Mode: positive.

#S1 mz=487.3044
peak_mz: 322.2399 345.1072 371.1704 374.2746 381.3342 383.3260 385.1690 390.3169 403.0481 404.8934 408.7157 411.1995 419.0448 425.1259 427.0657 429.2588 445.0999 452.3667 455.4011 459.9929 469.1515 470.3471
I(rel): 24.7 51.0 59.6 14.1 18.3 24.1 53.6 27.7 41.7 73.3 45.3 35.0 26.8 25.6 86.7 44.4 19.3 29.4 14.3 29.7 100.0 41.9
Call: Best ion formula, uncertain: C24H43N2O8+. Another ion of the same compound would help confirm this. Some main peaks are unassigned, so the spectrum may be mixed. Retention 4.1 min.

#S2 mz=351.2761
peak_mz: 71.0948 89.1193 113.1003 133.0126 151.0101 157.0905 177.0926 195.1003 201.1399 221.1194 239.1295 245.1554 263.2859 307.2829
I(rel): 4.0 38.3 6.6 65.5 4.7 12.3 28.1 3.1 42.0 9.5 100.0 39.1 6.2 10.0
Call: Ion formula C18H39O6+; adduct and structure open. This scan alone may not settle the call. Some main peaks are unassigned, so the spectrum may be mixed. Retention 4.8 min.

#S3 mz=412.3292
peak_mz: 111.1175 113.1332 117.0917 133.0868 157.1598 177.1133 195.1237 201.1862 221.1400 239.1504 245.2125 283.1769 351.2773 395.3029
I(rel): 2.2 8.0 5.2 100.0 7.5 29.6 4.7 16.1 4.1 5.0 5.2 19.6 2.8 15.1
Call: [M+NH4]+ of C20H42O7; best candidate, uncertain: CCCCCCCCOCCOCCOCCOCCOCCOCCO. Confidence 0.54. Retention 4.8 min.
Peaks: 395.3029 C20H43O7+ | 283.1769 C12H27O7+ | 239.1504 C10H23O6+ | 221.1400 C10H21O5+ | 201.1862 C12H25O2+ | 195.1237 C8H19O5+ | 177.1133 C8H17O4+ | 157.1598 C10H21O+ | 133.0868 C6H13O3+ | 117.0917 C6H13O2+ | 113.1332 C8H17+
Possible structures for C20H42O7 [M+NH4]+ (probability): 0.54 CCCCCCCCOCCOCCOCCOCCOCCOCCO | 0.46 other

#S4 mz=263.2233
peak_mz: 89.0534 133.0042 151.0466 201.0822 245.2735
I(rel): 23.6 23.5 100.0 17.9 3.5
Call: Ion formula C14H31O4+; adduct and structure open. This scan alone may not settle the call. Some main peaks are unassigned, so the spectrum may be mixed. Retention 5.1 min.

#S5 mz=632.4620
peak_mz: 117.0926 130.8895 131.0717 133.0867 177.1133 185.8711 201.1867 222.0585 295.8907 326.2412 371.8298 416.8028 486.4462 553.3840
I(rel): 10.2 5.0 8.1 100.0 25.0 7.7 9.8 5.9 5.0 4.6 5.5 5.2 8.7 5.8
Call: [M+NH4]+ of C30H62O12; best candidate, uncertain: CCCCCCCCOCCOCCOCCOCCOCCOCCOCCOCCOCCOCCOCCO. Confidence 0.63. Retention 4.3 min.
Peaks: 201.1867 C12H25O2+ | 177.1133 C8H17O4+ | 133.0867 C6H13O3+ | 131.0717 C6H11O3+ | 117.0926 C6H13O2+
Possible structures for C30H62O12 [M+NH4]+ (probability): 0.63 CCCCCCCCOCCOCCOCCOCCOCCOCCOCCOCCOCCOCCOCCO | 0.37 other

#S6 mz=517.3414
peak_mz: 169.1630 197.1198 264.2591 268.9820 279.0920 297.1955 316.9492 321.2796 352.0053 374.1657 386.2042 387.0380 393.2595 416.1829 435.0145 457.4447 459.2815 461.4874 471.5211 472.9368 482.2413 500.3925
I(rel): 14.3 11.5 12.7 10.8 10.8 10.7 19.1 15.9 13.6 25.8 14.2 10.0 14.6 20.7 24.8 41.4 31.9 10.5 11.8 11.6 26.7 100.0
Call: Best ion formula, uncertain: C28H45N4O5+. This scan alone may not settle the call. Some main peaks are unassigned, so the spectrum may be mixed. Retention 4.9 min.

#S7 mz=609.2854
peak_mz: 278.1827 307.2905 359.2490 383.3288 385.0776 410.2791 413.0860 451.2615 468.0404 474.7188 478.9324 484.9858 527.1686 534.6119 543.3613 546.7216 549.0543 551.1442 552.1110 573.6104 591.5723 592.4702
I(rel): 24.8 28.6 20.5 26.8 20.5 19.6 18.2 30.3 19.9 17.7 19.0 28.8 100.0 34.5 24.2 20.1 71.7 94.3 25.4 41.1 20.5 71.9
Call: Ion formula C36H42NaO7+; adduct and structure open. Another ion of the same compound would help confirm this. Some main peaks are unassigned, so the spectrum may be mixed. Retention 4.5 min.

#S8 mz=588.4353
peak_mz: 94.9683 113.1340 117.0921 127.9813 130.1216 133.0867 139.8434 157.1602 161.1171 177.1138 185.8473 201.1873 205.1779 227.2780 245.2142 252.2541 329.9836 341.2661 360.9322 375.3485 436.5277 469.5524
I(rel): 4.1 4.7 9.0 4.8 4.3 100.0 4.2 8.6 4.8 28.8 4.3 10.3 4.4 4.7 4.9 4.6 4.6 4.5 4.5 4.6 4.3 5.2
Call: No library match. No formula scored well. By mass alone: 157.1602 C10H21O+, 133.0867 C6H13O3+, 117.0921 C6H13O2+. Often a marker: 133.0867 (polyethylene glycol unit); isomers are possible. Retention 4.5 min.

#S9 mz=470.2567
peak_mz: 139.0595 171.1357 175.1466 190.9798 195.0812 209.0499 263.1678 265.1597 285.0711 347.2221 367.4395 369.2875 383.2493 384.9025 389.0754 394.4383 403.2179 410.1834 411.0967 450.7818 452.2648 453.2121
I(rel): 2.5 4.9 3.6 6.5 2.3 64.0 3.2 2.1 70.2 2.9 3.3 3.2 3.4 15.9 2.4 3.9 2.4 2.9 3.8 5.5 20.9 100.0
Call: Best ion formula, uncertain: C27H36NO6+. This scan alone may not settle the call. Some main peaks are unassigned, so the spectrum may be mixed. Retention 4.0 min.

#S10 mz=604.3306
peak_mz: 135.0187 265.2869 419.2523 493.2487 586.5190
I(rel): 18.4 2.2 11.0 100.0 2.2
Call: Ion formula C36H46NO7+; adduct and structure open. This scan alone may not settle the call. Confidence 0.96. Retention 4.4 min.
Peaks: 493.2487 C29H35NO6+•

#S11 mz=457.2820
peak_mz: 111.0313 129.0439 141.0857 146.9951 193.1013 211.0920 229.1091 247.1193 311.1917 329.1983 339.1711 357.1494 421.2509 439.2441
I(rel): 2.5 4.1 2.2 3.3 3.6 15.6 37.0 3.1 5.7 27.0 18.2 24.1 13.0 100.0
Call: Best ion formula, uncertain: C24H41O8+. This scan alone may not settle the call. Some main peaks are unassigned, so the spectrum may be mixed. Retention 4.9 min.

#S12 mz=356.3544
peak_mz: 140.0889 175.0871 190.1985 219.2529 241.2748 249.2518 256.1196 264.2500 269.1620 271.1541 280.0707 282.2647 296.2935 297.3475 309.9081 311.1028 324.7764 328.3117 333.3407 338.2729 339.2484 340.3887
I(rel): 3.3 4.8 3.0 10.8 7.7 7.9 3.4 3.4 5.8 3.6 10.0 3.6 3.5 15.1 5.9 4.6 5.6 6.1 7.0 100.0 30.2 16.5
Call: Best ion formula, uncertain: C22H46NO2+. Some main peaks are unassigned, so the spectrum may be mixed. Retention 4.4 min.

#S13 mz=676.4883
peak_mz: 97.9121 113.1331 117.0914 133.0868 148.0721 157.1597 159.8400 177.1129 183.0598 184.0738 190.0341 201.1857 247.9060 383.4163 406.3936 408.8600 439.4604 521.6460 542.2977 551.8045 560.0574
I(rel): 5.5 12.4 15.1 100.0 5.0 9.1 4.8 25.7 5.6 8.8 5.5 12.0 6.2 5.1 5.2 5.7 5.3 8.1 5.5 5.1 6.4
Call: [M+NH4]+ of C32H66O13; best candidate, uncertain: CCCCCCCCOCCOCCOCCOCCOCCOCCOCCOCCOCCOCCOCCOCCO. Confidence 0.60. Retention 4.3 min.
Peaks: 201.1857 C12H25O2+ | 177.1129 C8H17O4+ | 157.1597 C10H21O+ | 133.0868 C6H13O3+ | 117.0914 C6H13O2+ | 113.1331 C8H17+
Possible structures for C32H66O13 [M+NH4]+ (probability): 0.60 CCCCCCCCOCCOCCOCCOCCOCCOCCOCCOCCOCCOCCOCCOCCO | 0.40 other

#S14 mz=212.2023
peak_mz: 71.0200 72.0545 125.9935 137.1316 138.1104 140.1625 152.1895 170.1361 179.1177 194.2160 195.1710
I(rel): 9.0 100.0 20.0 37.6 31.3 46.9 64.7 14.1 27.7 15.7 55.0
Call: Best ion formula, uncertain: C13H26NO+. This scan alone may not settle the call. Some main peaks are unassigned, so the spectrum may be mixed. Retention 4.4 min.

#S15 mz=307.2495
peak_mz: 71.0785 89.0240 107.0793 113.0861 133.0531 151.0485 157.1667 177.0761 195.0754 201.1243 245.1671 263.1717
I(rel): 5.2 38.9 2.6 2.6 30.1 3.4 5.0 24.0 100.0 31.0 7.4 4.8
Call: Ion formula C16H35O5+; adduct and structure open. This scan alone may not settle the call. Some main peaks are unassigned, so the spectrum may be mixed. Retention 4.9 min.

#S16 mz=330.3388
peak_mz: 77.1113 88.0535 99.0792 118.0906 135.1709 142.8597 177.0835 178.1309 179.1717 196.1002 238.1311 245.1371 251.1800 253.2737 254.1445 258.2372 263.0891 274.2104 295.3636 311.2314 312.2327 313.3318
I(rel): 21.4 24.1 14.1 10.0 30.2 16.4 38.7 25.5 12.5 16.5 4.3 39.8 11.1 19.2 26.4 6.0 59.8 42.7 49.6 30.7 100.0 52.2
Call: Best ion formula, uncertain: C20H44NO2+. Some main peaks are unassigned, so the spectrum may be mixed. Retention 4.4 min.

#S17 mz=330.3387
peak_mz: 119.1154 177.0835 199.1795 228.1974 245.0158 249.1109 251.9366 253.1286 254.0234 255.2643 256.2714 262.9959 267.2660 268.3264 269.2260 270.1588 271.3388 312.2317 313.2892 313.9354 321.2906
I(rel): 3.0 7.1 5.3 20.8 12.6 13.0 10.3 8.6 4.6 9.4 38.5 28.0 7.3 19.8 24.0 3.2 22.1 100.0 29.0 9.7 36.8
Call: Best ion formula, uncertain: C20H44NO2+. Some main peaks are unassigned, so the spectrum may be mixed. Retention 4.0 min.

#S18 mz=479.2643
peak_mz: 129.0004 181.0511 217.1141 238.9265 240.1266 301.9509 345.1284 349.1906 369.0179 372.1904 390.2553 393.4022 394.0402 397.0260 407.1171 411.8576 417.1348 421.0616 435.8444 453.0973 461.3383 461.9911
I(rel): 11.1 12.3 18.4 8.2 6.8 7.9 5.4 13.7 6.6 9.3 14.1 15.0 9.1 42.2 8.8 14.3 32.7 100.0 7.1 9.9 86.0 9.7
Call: Best ion formula, uncertain: C24H40NaO8+. Another ion of the same compound would help confirm this. Some main peaks are unassigned, so the spectrum may be mixed. Retention 4.8 min.

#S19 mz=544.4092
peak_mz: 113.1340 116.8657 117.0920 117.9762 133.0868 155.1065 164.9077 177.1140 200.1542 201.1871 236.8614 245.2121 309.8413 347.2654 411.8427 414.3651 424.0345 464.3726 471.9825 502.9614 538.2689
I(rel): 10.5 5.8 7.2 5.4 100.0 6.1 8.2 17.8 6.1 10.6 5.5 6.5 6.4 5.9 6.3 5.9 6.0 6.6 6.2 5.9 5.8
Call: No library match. No formula scored well. By mass alone: 133.0868 C6H13O3+, 117.0920 C6H13O2+. Often a marker: 133.0868 (polyethylene glycol unit); isomers are possible. Retention 4.6 min.

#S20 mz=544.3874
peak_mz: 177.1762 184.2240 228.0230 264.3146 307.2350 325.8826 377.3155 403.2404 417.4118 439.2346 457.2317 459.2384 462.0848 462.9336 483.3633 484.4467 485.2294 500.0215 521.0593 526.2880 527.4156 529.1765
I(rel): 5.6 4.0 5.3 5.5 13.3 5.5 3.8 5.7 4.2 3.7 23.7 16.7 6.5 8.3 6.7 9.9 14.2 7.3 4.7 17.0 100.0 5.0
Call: Best ion formula, uncertain: C29H54NO8+. This scan alone may not settle the call. Some main peaks are unassigned, so the spectrum may be mixed. Retention 4.9 min.

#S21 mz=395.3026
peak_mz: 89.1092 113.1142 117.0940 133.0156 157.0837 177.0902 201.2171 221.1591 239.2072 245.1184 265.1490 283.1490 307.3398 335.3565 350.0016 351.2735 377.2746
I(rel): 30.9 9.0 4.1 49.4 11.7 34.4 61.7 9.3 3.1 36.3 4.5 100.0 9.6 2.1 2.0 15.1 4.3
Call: Ion formula C20H43O7+; adduct and structure open. This scan alone may not settle the call. Some main peaks are unassigned, so the spectrum may be mixed. Retention 4.7 min.

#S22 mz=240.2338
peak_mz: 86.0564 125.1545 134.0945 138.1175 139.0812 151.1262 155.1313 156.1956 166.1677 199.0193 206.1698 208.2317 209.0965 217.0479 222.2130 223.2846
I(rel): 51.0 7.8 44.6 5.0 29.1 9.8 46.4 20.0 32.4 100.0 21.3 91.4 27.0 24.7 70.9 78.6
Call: Best ion formula, uncertain: C15H30NO+. This scan alone may not settle the call. Some main peaks are unassigned, so the spectrum may be mixed. Retention 4.6 min.

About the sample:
Source: Homo sapiens
Instrument: LTQ Orbitrap Velos
Strain: HEK293T
Time: 48 h
Material: cells
Treatment: viral protein NSP8 plasmid
Project: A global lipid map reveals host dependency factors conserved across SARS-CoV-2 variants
